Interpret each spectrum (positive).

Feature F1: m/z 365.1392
365.139[100] [C20H22NaO5+ (precursor)];105.035[11] [C7H5O+];215.026[11];163.075[6];243.102[5];149.060[5] [C9H9O2+]
Assignment: [M+Na]+ of C20H22O5; a weak lead is Di(propylene glycol) dibenzoate, CC(COCC(C)OC(=O)c1ccccc1)OC(=O)c1ccccc1 or something close to it. This scan alone may not settle the call. It comes off at 7.6 min.
Chance of each structure for C20H22O5 [M+Na]+: Di(propylene glycol) dibenzoate, CC(COCC(C)OC(=O)c1ccccc1)OC(=O)c1ccccc1 (0.10); 3-(3-benzoyloxypropoxy)propyl benzoate, O=C(OCCCOCCCOC(=O)c1ccccc1)c1ccccc1 (0.05); 2-(2-benzoyloxypropoxy)propyl benzoate, CC(COC(=O)c1ccccc1)OCC(C)OC(=O)c1ccccc1 (0.04); [2-(benzoyloxymethyl)-2-(hydroxymethyl)butyl] benzoate, CCC(CO)(COC(=O)c1ccccc1)COC(=O)c1ccccc1 (0.03); something else (0.78)

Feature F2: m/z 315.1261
149.061[100] [C9H9O2+];105.034[37] [C7H5O+];150.065[9]
Assignment: Likely Diethylene glycol dibenzoate, O=C(OCCOCCOC(=O)c1ccccc1)c1ccccc1 or a close isomer (C18H18O5, [M+H]+). It comes off at 7.7 min.
Chance of each structure for C18H18O5 [M+H]+: Diethylene glycol dibenzoate, O=C(OCCOCCOC(=O)c1ccccc1)c1ccccc1 (0.42); something else (0.58)

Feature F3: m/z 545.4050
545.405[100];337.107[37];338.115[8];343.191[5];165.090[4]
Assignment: Best ion formula, uncertain: C28H58NaO8+. Another ion of the same compound would help confirm this. It comes off at 8.0 min.

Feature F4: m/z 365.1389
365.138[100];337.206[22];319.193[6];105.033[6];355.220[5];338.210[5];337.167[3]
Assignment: Ion formula C20H22NaO5+; adduct and structure open. This scan alone may not settle the call. It comes off at 8.1 min.

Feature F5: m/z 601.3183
601.315[100] [C28H51NaO10P+ (precursor)];315.100[41];545.253[17] [C24H43NaO10P+];499.249[15];527.241[14] [C24H41NaO9P+];179.069[11];259.037[10];337.106[8]
546.253[7];309.282[7] [C20H37O2+];501.263[6];316.105[6];365.142[6];528.250[5];443.187[5];471.183[5]
177.031[5];259.005[4];445.212[3];149.061[2] [C9H9O2+];427.178[2] [C17H32O10P+]
Assignment: Ion C28H51NaO10P+, likely [M+Na]+ of C28H51O10P; structure open. This scan alone may not settle the call. It comes off at 8.2 min.

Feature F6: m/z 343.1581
105.034[100] [C7H5O+];163.076[94] [C10H11O2+];164.080[11];106.038[9];341.269[4]
Assignment: Tentatively Di(propylene glycol) dibenzoate, CC(COCC(C)OC(=O)c1ccccc1)OC(=O)c1ccccc1 (C20H22O5, [M+H]+). Likely class: Benzene and substituted derivatives. It comes off at 8.3 min.
Chance of each structure for C20H22O5 [M+H]+: Di(propylene glycol) dibenzoate, CC(COCC(C)OC(=O)c1ccccc1)OC(=O)c1ccccc1 (0.61); 2-(2-benzoyloxypropoxy)propyl benzoate, CC(COC(=O)c1ccccc1)OCC(C)OC(=O)c1ccccc1 (0.11); 3-(3-benzoyloxypropoxy)propyl benzoate, O=C(OCCCOCCCOC(=O)c1ccccc1)c1ccccc1 (0.10); 2-(1-benzoyloxypropan-2-yloxy)propyl benzoate, CC(COC(=O)c1ccccc1)OC(C)COC(=O)c1ccccc1 (0.09); something else (0.09)

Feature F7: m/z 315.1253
149.061[100] [C9H9O2+];105.034[43] [C7H5O+];150.064[10];106.037[3]
Assignment: Likely Diethylene glycol dibenzoate, O=C(OCCOCCOC(=O)c1ccccc1)c1ccccc1 or a close isomer (C18H18O5, [M+H]+). It comes off at 8.5 min.
Chance of each structure for C18H18O5 [M+H]+: Diethylene glycol dibenzoate, O=C(OCCOCCOC(=O)c1ccccc1)c1ccccc1 (0.42); something else (0.58)

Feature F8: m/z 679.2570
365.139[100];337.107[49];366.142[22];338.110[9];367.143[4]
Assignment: Ranked ion formulas (unconfirmed): C40H39O10+, score 0.17. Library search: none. It comes off at 8.7 min.

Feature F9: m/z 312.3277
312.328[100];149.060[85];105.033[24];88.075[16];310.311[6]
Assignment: Best ion formula, uncertain: C20H42NO+. This scan alone may not settle the call. It comes off at 8.9 min.

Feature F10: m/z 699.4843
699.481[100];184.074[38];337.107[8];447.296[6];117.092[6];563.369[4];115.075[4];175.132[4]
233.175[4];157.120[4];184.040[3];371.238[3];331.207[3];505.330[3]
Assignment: Tentatively the lipid PC 30:4 (C38H68NO8P, [M+H]+). What was isolated is the M+1 isotope of that ion. It comes off at 9.0 min.

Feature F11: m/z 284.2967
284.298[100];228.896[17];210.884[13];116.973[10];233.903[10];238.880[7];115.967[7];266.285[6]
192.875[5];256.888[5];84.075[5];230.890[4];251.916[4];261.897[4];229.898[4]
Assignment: Ion formula C18H38NO+; adduct and structure open. This scan alone may not settle the call. It comes off at 9.3 min.

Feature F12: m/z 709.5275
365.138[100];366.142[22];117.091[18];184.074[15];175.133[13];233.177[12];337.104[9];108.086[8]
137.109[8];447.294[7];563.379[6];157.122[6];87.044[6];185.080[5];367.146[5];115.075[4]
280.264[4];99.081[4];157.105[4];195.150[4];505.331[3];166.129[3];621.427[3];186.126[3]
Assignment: Low-mass fragments fit 137.109 C8H13N2+, 87.044 C4H7O2+. No formula scored well. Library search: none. It comes off at 9.4 min.

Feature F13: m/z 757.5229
757.524[100] [C42H75N2NaO6P+ (precursor)];184.074[35];175.131[4];563.376[4];621.420[3];447.298[3];445.234[3];389.259[3]
505.342[3];186.124[3];117.091[2] [C6H13O2+];157.102[2] [C12H13+];185.075[2];337.103[2];115.078[2];679.462[2]
755.040[2];445.280[2];448.303[2];313.200[2];233.156[2] [C15H21O2+];737.503[2]
Assignment: Best ion formula, uncertain: C42H75N2NaO6P+. Another ion of the same compound would help confirm this. It comes off at 9.4 min.

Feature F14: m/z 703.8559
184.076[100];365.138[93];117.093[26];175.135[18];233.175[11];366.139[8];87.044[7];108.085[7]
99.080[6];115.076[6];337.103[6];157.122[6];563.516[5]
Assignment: Low-mass fragments fit 117.093 C6H13O2+, 87.044 C4H7O2+. No formula scored well. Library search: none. It comes off at 9.5 min.

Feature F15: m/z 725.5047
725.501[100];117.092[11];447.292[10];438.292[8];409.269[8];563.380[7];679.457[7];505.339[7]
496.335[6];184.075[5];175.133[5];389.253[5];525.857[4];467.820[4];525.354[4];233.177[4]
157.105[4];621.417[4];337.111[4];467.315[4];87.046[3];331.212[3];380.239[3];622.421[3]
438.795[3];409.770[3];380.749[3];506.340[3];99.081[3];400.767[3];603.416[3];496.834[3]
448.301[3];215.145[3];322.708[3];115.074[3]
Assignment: Precursor loses C2H6O to 679.457. Low-mass fragments fit 87.046 C4H7O2+. No formula scored well. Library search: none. It comes off at 9.6 min.

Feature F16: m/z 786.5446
786.547[100] [C44H78NNaO7P+ (precursor)];184.075[22];175.133[8] [C9H19O3+];117.092[7] [C6H13O2+];505.335[6];233.174[5] [C12H25O4+];679.466[5];389.257[4]
137.107[3];166.129[3];337.107[3];157.104[3];737.504[3];621.427[3];186.123[3];447.290[3]
115.075[2] [C6H11O2+];564.385[2];331.211[2];185.076[2];738.514[2];371.240[2];563.368[2];545.368[2]
680.470[2];445.231[2] [C20H39NaO7P+];313.201[2];622.424[2];487.322[1];390.255[1];108.082[1] [C7H10N+];99.079[1]
215.144[1] [C15H19O+];101.102[1];291.221[1];87.041[1]
Assignment: Best ion formula, uncertain: C44H78NNaO7P+. Another ion of the same compound would help confirm this. It comes off at 9.6 min.

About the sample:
Organism or sample type: Homo sapiens
MS platform: maXis
Study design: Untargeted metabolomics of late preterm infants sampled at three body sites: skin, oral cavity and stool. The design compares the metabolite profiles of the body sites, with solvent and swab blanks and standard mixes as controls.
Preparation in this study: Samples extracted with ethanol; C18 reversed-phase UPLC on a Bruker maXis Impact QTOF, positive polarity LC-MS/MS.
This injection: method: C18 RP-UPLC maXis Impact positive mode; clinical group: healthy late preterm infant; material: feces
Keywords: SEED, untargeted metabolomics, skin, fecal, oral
